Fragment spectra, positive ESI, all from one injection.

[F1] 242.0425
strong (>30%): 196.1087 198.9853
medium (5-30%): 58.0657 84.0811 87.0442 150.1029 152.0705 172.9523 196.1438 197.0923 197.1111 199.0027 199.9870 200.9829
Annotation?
Tentative composition C8H13KNO5+. Another ion of the same compound would help confirm this. Much of the strong signal is not assigned to this ion. Observed at 18 s.

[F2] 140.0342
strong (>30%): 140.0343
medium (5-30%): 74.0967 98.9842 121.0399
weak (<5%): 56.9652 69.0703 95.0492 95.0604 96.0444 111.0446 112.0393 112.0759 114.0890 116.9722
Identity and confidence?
Tentative composition C6H6NO3+. Observed at 25 s.

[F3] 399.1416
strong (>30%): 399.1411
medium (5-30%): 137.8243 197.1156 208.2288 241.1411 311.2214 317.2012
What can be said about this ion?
Likely formula C20H24O7 ([M+Na]+, ion C20H24NaO7+). Observed at 222 s.

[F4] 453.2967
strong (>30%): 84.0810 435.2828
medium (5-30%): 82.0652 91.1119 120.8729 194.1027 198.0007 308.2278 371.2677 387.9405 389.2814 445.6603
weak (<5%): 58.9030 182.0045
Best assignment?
Neutral losses: CH2O2 + H2O to 389.2814. Fragments with one fitting formula: 84.0810 C5H10N+, 82.0652 C5H8N+. Commonly read as 84.0810 (lysine or pipecolate immonium), though other structures fit. Formula: undetermined. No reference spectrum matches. Observed at 225 s.

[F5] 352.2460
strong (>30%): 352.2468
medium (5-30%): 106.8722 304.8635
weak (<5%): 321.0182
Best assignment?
Tentative composition C18H35NNaO4+. Another ion of the same compound would help confirm this. Observed at 285 s.

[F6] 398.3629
strong (>30%): 309.2795 [C20H37O2+ loss of C4H11NO]
medium (5-30%): 64.9778 123.0414 146.8161 194.9355 262.9246 328.6751 398.3625 [precursor]
Which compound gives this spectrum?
Tentative composition C24H48NO3+. Confidence 0.83. Observed at 430 s.

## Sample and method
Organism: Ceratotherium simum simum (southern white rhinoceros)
Instrument: Q Exactive
Run details: material: feces; sex: female; method: C18 reverse phase, positive ESI, Q Exactive; extract: methanol-water (1:1); latitude and longitude as deposited: 32.88 N, 117.23 W; setting: zoo; health: healthy
Data set: SD Zoo - Rhino fecal samples 2019
Keywords: Rhino, fecal
Accession: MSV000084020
